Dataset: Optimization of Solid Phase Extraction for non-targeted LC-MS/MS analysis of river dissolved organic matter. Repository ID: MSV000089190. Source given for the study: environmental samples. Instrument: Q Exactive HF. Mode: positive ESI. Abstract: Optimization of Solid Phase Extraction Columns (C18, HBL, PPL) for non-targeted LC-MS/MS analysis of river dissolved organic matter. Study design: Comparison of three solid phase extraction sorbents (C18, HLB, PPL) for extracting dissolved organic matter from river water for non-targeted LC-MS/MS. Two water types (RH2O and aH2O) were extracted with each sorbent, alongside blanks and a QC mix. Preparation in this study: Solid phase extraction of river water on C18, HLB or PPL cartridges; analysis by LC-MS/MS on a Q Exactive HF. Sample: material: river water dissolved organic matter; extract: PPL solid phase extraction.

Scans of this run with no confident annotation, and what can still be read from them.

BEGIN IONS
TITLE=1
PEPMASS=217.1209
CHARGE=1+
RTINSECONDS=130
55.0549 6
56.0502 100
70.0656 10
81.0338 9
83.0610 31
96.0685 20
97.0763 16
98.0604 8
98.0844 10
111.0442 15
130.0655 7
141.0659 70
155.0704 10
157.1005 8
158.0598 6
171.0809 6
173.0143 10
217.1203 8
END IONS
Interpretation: By mass alone: 158.0598 C10H8NO+, 111.0442 C6H7O2+, 97.0763 C5H9N2+, 81.0338 C5H5O+, 70.0656 C4H8N+. No formula scored well. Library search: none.

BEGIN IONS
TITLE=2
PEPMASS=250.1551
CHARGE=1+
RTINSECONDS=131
58.0658 49 C3H8N+ (loss of C10H12N2O2)
70.0659 10 C4H8N+ (loss of C9H12N2O2)
72.0814 5 C4H10N+ (loss of C9H10N2O2)
82.0655 3
86.0604 11 C4H8NO+ (loss of C9H12N2O)
88.0763 27 C4H10NO+ (loss of C9H10N2O)
91.0547 53 C7H7+ (loss of C6H13N3O2)
100.0761 100 C5H10NO+ (loss of C8H10N2O)
102.0918 8 C5H12NO+ (loss of C8H8N2O)
104.0500 5 C7H6N+ (loss of C6H14N2O2)
106.0655 5 C7H8N+ (loss of C6H12N2O2)
107.0733 4
120.0447 8 C7H6NO+ (loss of C6H14N2O)
133.0760 3
135.0918 24 C8H11N2+ (loss of C5H9NO2)
158.1174 19 C8H16NO2+ (loss of C5H4N2)
163.0865 41 C9H11N2O+ (loss of C4H9NO)
205.0983 3
END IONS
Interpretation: Best ion formula, uncertain: C13H20N3O2+. (p = 0.65)

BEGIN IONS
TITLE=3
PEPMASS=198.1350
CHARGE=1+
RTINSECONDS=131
61.0408 2
70.0658 2 C4H8N+ (loss of C4H8N4O)
84.0449 2
86.0354 14
112.0754 2
114.0661 12 C4H8N3O+ (loss of C4H8N2)
128.0816 2
138.1268 2
142.1587 3
156.0880 57 C5H10N5O+ (loss of C3H6)
159.8669 2
180.1012 3
198.1346 100 C8H16N5O+ (precursor)
END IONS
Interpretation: Likely Atrazine-2-hydroxy, CCNc1nc(O)nc(NC(C)C)n1 (C8H15N5O, [M+H]+). Likely class: Triazines. (p = 0.80).
Chance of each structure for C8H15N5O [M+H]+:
- Atrazine-2-hydroxy, CCNc1nc(O)nc(NC(C)C)n1: 0.80
- not listed: 0.20

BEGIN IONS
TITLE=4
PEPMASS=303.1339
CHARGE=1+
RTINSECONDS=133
61.0290 5 C2H5O2+
74.0967 6 C4H12N+
195.0917 100 C13H11N2+ (loss of C3H8O4)
204.9359 4
207.0917 9 C14H11N2+ (loss of C2H8O4)
218.8268 15
285.1234 96 C16H17N2O3+ (loss of H2O)
303.1349 49 C16H19N2O4+ (precursor)
END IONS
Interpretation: [M+H]+ of C16H18N2O4; best candidate, uncertain: Aspergillspin B, OCC(O)C(O)CC(O)c1nccc2c1[nH]c1ccccc12. (p = 0.53).
Chance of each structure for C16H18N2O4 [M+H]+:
- Aspergillspin B, OCC(O)C(O)CC(O)c1nccc2c1[nH]c1ccccc12: 0.53
- not listed: 0.47

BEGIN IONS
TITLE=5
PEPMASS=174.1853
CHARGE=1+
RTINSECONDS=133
57.0706 5 C4H9+ (loss of C6H15NO)
58.0658 2 C3H8N+ (loss of C7H16O)
62.0607 3 C2H8NO+ (loss of C8H16)
69.0704 1 C5H9+ (loss of C5H15NO)
72.0814 1 C4H10N+ (loss of C6H14O)
100.1124 9 C6H14N+ (loss of C4H10O)
114.1278 2 C7H16N+ (loss of C3H8O)
118.0649 2
118.1228 16 C6H16NO+ (loss of C4H8)
130.1595 1 C8H20N+ (loss of C2H4O)
132.0810 7
144.0810 1
145.0889 2
146.0600 13
156.1021 6
156.1752 3 C10H22N+ (loss of H2O)
159.1037 1
174.1853 100 C10H24NO+ (precursor)
END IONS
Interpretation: [M+H]+ of C10H23NO; best candidate, uncertain: 2-(dibutylamino)ethanol, CCCCN(CCO)CCCC. Likely class: Organonitrogen compounds. (p = 0.60).
Chance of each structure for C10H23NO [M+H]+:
- 2-(dibutylamino)ethanol, CCCCN(CCO)CCCC: 0.60
- not listed: 0.40

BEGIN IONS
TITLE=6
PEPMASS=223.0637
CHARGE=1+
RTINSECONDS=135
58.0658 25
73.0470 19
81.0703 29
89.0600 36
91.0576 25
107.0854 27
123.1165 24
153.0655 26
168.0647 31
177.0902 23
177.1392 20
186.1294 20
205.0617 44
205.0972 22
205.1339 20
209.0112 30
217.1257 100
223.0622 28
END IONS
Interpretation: By mass alone: 107.0854 C8H11+, 89.0600 C4H9O2+, 81.0703 C6H9+. Commonly read as 89.0600 (polyethylene glycol unit), though other structures fit. No formula scored well. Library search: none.

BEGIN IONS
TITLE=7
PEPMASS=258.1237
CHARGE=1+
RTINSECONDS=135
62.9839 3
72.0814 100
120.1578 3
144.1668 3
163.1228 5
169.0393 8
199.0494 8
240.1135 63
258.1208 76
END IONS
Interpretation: Precursor loses H2O to 240.1135. By mass alone: 163.1228 C10H15N2+. No formula scored well. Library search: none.

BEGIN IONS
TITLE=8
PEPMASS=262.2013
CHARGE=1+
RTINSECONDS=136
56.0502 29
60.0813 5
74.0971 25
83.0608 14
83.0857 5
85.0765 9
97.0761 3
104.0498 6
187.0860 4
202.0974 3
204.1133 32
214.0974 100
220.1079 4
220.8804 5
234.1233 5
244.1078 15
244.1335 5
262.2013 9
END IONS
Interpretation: By mass alone: 85.0765 C4H9N2+, 83.0608 C4H7N2+. No formula scored well. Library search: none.

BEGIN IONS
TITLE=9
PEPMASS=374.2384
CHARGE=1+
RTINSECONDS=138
57.0342 25 C3H5O+
59.0498 5 C3H7O+
74.0970 1
83.0496 1
87.0446 5 C4H7O2+
89.0601 100 C4H9O2+
99.0444 1
101.0600 38 C5H9O2+
107.0705 4
119.0706 1
133.0859 33 C6H13O3+
145.0858 32 C7H13O3+
151.0965 6 C6H15O4+
163.0965 3
189.1117 3
207.1225 5
251.1486 2
357.2115 5 C15H33O9+ (loss of NH3)
END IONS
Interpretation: [M+NH4]+ of C15H32O9; a weak lead is 1,3-bis[2-[2-(2-hydroxyethoxy)ethoxy]ethoxy]propan-2-ol, OCCOCCOCCOCC(O)COCCOCCOCCO or something close to it. Likely class: Glycerolipids. (p = 0.51).
Chance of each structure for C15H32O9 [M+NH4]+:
- 1,3-bis[2-[2-(2-hydroxyethoxy)ethoxy]ethoxy]propan-2-ol, OCCOCCOCCOCC(O)COCCOCCOCCO: 0.32
- OCCOCCOCC(COCCOCCO)OCCOCCO: 0.07
- OCCOCCOCCOCCOCCOCCOCC(O)CO: 0.04
- not listed: 0.57

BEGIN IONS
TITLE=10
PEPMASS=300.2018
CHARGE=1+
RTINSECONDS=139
74.0969 9
86.0968 10
89.0602 100 C4H9O2+ from *CCOCCO
107.0705 3
123.1169 4
133.0861 45 C6H13O3+ from *CCOCCOCCO
177.1118 10
220.2054 8
228.8168 3
283.1752 8 C12H27O7+ (loss of NH3)
END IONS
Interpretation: Likely Hexaethylene glycol, OCCOCCOCCOCCOCCOCCO (C12H26O7, [M+NH4]+). Likely class: Organooxygen compounds. (p = 0.86).
Chance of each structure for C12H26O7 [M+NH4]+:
- Hexaethylene glycol, OCCOCCOCCOCCOCCOCCO: 0.86
- not listed: 0.14

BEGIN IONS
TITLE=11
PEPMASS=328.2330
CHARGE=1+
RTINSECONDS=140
59.0499 11 C3H7O+
70.0658 7
74.0969 17
81.0707 5 C6H9+
87.0445 13 C4H7O2+
89.0602 40 C4H9O2+
103.0394 100 C4H7O3+
103.0756 13 C5H11O2+
133.0860 31 C6H13O3+ (loss of C8H21NO4)
147.0651 7 C6H11O4+ (loss of C8H23NO3)
163.0963 8 C7H15O4+ (loss of C7H19NO3)
177.1128 9 C8H17O4+ (loss of C6H17NO3)
191.0920 6
206.0647 6
265.1280 6
END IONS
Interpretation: Likely formula C14H30O7 ([M+NH4]+, ion C14H34NO7+). Likely class: Organooxygen compounds. (p = 0.83).
Chance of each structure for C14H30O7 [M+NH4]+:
- CCOCCOCCOCCOCCOCCOCCO: 0.38
- CCC(O)COCCOCCOCCOCCOCCO: 0.04
- not listed: 0.58

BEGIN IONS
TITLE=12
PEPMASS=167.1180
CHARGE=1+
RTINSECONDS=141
55.0549 8 C4H7+ (loss of C5H8N2O)
70.0659 27 C4H8N+ (loss of C5H7NO)
79.0547 13 C6H7+ (loss of C3H8N2O)
81.0705 10 C6H9+ (loss of C3H6N2O)
93.0703 19 C7H9+ (loss of C2H6N2O)
98.0606 19 C5H8NO+ (loss of C4H7N)
107.0603 8 C6H7N2+ (loss of C3H8O)
107.0860 32 C8H11+ (loss of CH4N2O)
109.0649 14 C7H9O+ (loss of C2H6N2)
121.0645 9 C8H9O+ (loss of CH6N2)
121.1011 17
124.1122 15 C8H14N+ (loss of HNCO)
125.0707 9 C6H9N2O+ (loss of C3H6)
125.0963 8 C8H13O+ (loss of CH2N2)
137.0707 13 C7H9N2O+ (loss of C2H6)
149.0958 8
152.0946 95 C8H12N2O+•
167.1182 100 C9H15N2O+ (precursor)
END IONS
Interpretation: Likely formula C9H14N2O ([M+H]+, ion C9H15N2O+). (p = 0.85)

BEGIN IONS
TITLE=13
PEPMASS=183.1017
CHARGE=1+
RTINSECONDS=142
71.0497 12 C4H7O+ (loss of C6H8O2)
81.0706 10 C6H9+ (loss of C4H6O3)
93.0705 10 C7H9+ (loss of C3H6O3)
95.0860 16 C7H11+ (loss of C3H4O3)
97.0651 16 C6H9O+ (loss of C4H6O2)
99.0445 67 C5H7O2+ (loss of C5H8O)
109.1012 9 C8H13+ (loss of C2H2O3)
113.9640 11
119.0858 10 C9H11+ (loss of CH2O2 + H2O)
123.0808 24 C8H11O+ (loss of C2H4O2)
124.0760 100
125.0601 26 C7H9O2+ (loss of C3H6O)
127.0756 13 C7H11O2+ (loss of C3H4O)
137.0963 19 C9H13O+ (loss of CH2O2)
138.0914 14
155.1065 11 C9H15O2+ (loss of CO)
165.0907 18 C10H13O2+ (loss of H2O)
166.0865 25
END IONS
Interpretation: Composition C10H15O3+; not identified further. (p = 1.00)

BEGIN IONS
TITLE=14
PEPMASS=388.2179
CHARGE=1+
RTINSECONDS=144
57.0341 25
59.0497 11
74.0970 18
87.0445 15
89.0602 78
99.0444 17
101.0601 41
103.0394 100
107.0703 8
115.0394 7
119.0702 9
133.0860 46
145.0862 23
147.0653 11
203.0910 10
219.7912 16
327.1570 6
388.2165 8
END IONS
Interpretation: Probably not a sample metabolite as such: magnesium adduct ion, MgC17H34NO7+. (p = 0.52)

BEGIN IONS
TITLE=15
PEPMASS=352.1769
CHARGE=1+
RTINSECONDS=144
70.0658 36 C4H8N+
74.0968 6 C4H12N+
99.9267 3
113.1077 100 C6H13N2+ from *CN1CCN(C)CC1
252.0757 12
274.8942 3
352.1750 10 C19H22N5O2+ (precursor)
END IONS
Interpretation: Likely pirenzepine, CN1CCN(CC(=O)N2c3ccccc3C(O)=Nc3cccnc32)CC1 (C19H21N5O2, [M+H]+). (p = 0.86).
Chance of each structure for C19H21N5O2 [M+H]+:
- pirenzepine, CN1CCN(CC(=O)N2c3ccccc3C(O)=Nc3cccnc32)CC1: 0.86
- CN1CCN(CC(=O)N2C=CC=C3NC(=O)c4ccccc4N=C32)CC1: 0.04
- not listed: 0.10
